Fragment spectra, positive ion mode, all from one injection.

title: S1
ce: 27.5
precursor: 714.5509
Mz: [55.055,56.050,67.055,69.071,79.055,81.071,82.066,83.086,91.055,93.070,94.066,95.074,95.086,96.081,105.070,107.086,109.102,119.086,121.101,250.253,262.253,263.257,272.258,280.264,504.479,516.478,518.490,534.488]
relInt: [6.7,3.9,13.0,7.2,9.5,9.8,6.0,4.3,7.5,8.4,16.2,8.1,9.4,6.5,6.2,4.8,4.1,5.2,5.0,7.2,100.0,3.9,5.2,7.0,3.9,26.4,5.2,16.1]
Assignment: Tentatively the lipid HexCer 34:2;O3 (C40H75NO9, [M+H]+). Confidence 0.61.
Assigned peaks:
534.488 = C34H64NO3+
516.478 = C34H62NO2+
280.264 = C18H34NO+
272.258 = C16H34NO2+
262.253 = C18H32N+
250.253 = C17H32N+
121.101 = C9H13+
119.086 = C9H11+
109.102 = C8H13+
107.086 = C8H11+
105.070 = C8H9+
96.081 = C6H10N+
95.086 = C7H11+
94.066 = C6H8N+
93.070 = C7H9+
91.055 = C7H7+
83.086 = C6H11+
82.066 = C5H8N+
81.071 = C6H9+
79.055 = C6H7+
69.071 = C5H9+
67.055 = C5H7+
55.055 = C4H7+

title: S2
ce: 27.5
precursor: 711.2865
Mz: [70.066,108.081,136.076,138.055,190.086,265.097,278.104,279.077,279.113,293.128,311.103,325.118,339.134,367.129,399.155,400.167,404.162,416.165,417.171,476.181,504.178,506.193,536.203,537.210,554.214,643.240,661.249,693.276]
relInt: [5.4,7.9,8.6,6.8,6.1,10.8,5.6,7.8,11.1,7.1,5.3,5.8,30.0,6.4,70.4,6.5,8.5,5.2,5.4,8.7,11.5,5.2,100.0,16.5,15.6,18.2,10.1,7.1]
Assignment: Fragments with one fitting formula: 138.055 C7H8NO2+, 136.076 C8H10NO+, 108.081 C7H10N+. Ranked ion formulas (unconfirmed): C35H43N4O12+ 0.25.

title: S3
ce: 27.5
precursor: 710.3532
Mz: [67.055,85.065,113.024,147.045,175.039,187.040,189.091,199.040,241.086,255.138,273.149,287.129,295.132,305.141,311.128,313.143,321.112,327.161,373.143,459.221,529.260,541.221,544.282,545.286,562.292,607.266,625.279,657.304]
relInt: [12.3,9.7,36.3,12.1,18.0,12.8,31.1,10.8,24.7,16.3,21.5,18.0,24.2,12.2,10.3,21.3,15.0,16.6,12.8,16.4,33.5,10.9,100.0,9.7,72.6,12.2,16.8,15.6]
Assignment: Fragments with one fitting formula: 113.024 C5H5O3+, 85.065 C5H9O+.

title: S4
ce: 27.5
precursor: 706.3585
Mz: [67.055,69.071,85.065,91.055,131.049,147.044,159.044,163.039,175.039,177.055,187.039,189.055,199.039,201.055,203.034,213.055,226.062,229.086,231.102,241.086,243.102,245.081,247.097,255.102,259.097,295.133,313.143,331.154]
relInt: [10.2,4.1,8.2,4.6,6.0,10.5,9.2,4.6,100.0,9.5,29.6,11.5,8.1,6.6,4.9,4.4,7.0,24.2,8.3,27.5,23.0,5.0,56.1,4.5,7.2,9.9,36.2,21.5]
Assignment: Ranked ion formulas (unconfirmed): C40H52NO10+ 0.44.

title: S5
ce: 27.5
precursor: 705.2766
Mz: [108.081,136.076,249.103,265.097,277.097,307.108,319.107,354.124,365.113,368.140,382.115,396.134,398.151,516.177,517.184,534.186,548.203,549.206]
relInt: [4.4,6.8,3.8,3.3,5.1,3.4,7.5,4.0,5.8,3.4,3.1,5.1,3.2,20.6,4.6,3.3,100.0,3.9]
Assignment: Fragments with one fitting formula: 136.076 C8H10NO+. Ranked ion formulas (unconfirmed): C36H41N4O11+ 0.17.

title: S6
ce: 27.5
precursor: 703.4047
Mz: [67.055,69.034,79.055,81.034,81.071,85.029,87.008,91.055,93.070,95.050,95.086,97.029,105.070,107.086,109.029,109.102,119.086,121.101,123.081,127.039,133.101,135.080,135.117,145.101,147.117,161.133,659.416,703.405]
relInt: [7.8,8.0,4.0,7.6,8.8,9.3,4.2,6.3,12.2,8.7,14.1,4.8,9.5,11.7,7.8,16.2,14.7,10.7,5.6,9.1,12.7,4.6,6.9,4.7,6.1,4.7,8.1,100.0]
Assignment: Tentative composition C39H59O11+. Confidence 0.63.
Assigned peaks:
703.405 = C39H59O11+ (precursor)
659.416 = C38H59O9+
161.133 = C12H17+
147.117 = C11H15+
145.101 = C11H13+
135.117 = C10H15+
135.080 = C9H11O+
133.101 = C10H13+
127.039 = C6H7O3+
123.081 = C8H11O+
121.101 = C9H13+
119.086 = C9H11+
109.102 = C8H13+
109.029 = C6H5O2+
107.086 = C8H11+
105.070 = C8H9+
97.029 = C5H5O2+
95.086 = C7H11+
95.050 = C6H7O+
93.070 = C7H9+
91.055 = C7H7+
87.008 = C3H3O3+
85.029 = C4H5O2+
81.071 = C6H9+
81.034 = C5H5O+
79.055 = C6H7+
69.034 = C4H5O+
67.055 = C5H7+

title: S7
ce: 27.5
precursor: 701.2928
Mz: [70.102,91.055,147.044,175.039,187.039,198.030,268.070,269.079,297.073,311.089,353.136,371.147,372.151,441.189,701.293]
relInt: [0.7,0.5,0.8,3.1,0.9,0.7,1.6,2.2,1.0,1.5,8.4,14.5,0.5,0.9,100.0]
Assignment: Ranked ion formulas (unconfirmed): C38H46NaO11+ 0.60. The first would be C38H46O11 as [M+Na]+. If C38H46NaO11+: fragment formulas: 441.189 C23H30NaO7+, 371.147 C19H24NaO6+, 353.136 C19H22NaO5+, 311.089 C16H16NaO5+, 297.073 C15H14NaO5+, 269.079 C14H14NaO4+, 187.039 C11H7O3+, 175.039 C10H7O3+, 147.044 C9H7O2+.

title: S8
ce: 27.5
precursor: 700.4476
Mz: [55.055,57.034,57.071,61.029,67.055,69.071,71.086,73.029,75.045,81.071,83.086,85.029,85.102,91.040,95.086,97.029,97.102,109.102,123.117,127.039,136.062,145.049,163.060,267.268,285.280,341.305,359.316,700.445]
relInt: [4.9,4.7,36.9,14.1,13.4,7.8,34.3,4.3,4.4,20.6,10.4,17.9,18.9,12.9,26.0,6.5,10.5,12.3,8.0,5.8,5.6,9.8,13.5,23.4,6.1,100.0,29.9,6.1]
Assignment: Tentative composition C33H66NO14+.
Assigned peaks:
700.445 = C33H66NO14+ (precursor)
359.316 = C21H43O4+
341.305 = C21H41O3+
285.280 = C18H37O2+
267.268 = C18H35O+
163.060 = C6H11O5+
145.049 = C6H9O4+
127.039 = C6H7O3+
123.117 = C9H15+
109.102 = C8H13+
97.102 = C7H13+
97.029 = C5H5O2+
95.086 = C7H11+
91.040 = C3H7O3+
85.102 = C6H13+
85.029 = C4H5O2+
83.086 = C6H11+
81.071 = C6H9+
75.045 = C3H7O2+
73.029 = C3H5O2+
71.086 = C5H11+
69.071 = C5H9+
67.055 = C5H7+
61.029 = C2H5O2+
57.071 = C4H9+
57.034 = C3H5O+
55.055 = C4H7+

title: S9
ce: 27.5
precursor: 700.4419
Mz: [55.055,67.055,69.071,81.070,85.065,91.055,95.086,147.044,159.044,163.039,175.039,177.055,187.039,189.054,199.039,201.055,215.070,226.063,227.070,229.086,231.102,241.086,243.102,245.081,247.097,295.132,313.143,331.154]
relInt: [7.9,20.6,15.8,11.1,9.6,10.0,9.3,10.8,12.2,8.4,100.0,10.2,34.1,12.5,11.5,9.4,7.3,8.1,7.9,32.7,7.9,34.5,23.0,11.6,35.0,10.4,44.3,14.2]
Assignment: Likely formula C40H58O9 ([M+NH4]+, ion C40H62NO9+). Confidence 0.77.
Assigned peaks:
331.154 = C19H23O5+
313.143 = C19H21O4+
295.132 = C19H19O3+
247.097 = C14H15O4+
245.081 = C14H13O4+
243.102 = C15H15O3+
241.086 = C15H13O3+
231.102 = C14H15O3+
229.086 = C14H13O3+
227.070 = C14H11O3+
215.070 = C13H11O3+
201.055 = C12H9O3+
199.039 = C12H7O3+
189.054 = C11H9O3+
187.039 = C11H7O3+
177.055 = C10H9O3+
175.039 = C10H7O3+
163.039 = C9H7O3+
159.044 = C10H7O2+
147.044 = C9H7O2+
95.086 = C7H11+
91.055 = C7H7+
85.065 = C5H9O+
81.070 = C6H9+
69.071 = C5H9+
67.055 = C5H7+
55.055 = C4H7+

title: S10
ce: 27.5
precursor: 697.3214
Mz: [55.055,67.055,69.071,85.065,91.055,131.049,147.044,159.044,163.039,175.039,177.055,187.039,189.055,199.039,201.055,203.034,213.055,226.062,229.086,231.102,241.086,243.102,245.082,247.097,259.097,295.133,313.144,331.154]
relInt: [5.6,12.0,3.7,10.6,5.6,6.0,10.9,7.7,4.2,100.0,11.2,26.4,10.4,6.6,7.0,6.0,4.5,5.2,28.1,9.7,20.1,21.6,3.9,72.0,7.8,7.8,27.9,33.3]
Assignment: Ranked ion formulas (unconfirmed): C38H49O12+ 0.64. The first would be C38H48O12 as [M+H]+. If C38H49O12+: peaks explained: 331.154 C19H23O5+, 313.144 C19H21O4+, 295.133 C19H19O3+, 259.097 C15H15O4+, 247.097 C14H15O4+, 243.102 C15H15O3+, 241.086 C15H13O3+, 231.102 C14H15O3+, 229.086 C14H13O3+, 213.055 C13H9O3+, 203.034 C11H7O4+, 201.055 C12H9O3+, 199.039 C12H7O3+, 189.055 C11H9O3+, 187.039 C11H7O3+, 177.055 C10H9O3+, 175.039 C10H7O3+, 163.039 C9H7O3+, 159.044 C10H7O2+, 147.044 C9H7O2+, 131.049 C9H7O+, 91.055 C7H7+, 85.065 C5H9O+, 67.055 C5H7+, 55.055 C4H7+.

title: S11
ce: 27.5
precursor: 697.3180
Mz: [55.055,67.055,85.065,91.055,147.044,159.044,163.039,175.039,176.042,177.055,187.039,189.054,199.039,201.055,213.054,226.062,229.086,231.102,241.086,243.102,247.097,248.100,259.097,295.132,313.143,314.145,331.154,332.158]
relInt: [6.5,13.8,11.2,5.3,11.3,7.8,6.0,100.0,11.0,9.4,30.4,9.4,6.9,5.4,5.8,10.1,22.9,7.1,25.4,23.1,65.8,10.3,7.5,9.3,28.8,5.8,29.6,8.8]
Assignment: Fragments with one fitting formula: 85.065 C5H9O+. Ranked ion formulas (unconfirmed): C33H49N2O14+ 0.15.

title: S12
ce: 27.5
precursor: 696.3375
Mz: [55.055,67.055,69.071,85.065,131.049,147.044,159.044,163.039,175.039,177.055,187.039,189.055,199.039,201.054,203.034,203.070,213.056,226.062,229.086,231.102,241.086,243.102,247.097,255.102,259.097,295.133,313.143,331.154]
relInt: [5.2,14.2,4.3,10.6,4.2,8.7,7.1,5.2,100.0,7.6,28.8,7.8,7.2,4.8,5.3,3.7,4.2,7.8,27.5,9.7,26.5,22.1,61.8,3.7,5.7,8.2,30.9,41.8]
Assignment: Ranked ion formulas (unconfirmed): C38H50NO11+ 0.47.

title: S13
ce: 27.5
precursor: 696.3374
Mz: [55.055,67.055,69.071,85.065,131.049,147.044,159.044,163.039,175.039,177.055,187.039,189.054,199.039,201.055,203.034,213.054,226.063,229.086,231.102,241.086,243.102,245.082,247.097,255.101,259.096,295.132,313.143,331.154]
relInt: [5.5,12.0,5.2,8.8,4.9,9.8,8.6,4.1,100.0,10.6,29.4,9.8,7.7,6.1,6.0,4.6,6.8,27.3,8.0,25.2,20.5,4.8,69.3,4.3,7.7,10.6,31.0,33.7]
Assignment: Ranked ion formulas (unconfirmed): C38H50NO11+ 0.48.

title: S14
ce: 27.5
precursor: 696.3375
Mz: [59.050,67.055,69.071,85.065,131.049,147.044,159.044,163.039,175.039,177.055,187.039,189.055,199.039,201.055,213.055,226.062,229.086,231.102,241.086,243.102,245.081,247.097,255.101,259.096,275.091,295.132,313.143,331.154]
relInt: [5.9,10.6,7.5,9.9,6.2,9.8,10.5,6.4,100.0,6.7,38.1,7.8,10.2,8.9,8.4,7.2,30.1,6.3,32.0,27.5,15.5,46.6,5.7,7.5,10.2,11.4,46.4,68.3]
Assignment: Ranked ion formulas (unconfirmed): C38H50NO11+ 0.53. If C38H50NO11+: fragments: 331.154 C19H23O5+, 313.143 C19H21O4+, 275.091 C15H15O5+, 259.096 C15H15O4+, 255.101 C16H15O3+, 247.097 C14H15O4+, 245.081 C14H13O4+, 243.102 C15H15O3+, 241.086 C15H13O3+, 231.102 C14H15O3+, 229.086 C14H13O3+, 213.055 C13H9O3+, 201.055 C12H9O3+, 199.039 C12H7O3+, 189.055 C11H9O3+, 187.039 C11H7O3+, 177.055 C10H9O3+, 175.039 C10H7O3+, 163.039 C9H7O3+, 159.044 C10H7O2+, 147.044 C9H7O2+, 131.049 C9H7O+, 85.065 C5H9O+, 69.071 C5H9+, 67.055 C5H7+, 59.050 C3H7O+.

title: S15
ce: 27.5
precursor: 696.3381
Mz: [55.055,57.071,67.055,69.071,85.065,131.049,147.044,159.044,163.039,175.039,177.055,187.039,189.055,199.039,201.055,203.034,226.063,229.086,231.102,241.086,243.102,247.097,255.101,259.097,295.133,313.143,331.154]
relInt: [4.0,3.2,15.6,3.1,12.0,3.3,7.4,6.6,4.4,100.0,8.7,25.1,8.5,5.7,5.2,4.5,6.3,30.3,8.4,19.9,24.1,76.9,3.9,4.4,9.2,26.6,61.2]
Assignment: Ranked ion formulas (unconfirmed): C38H50NO11+ 0.42.

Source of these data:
Study organism: Citrus trifoliata
Instrument: Q Exactive
Data set: Reference metabolome of Citrus trifoliata, several tissues, redundant spectra removed
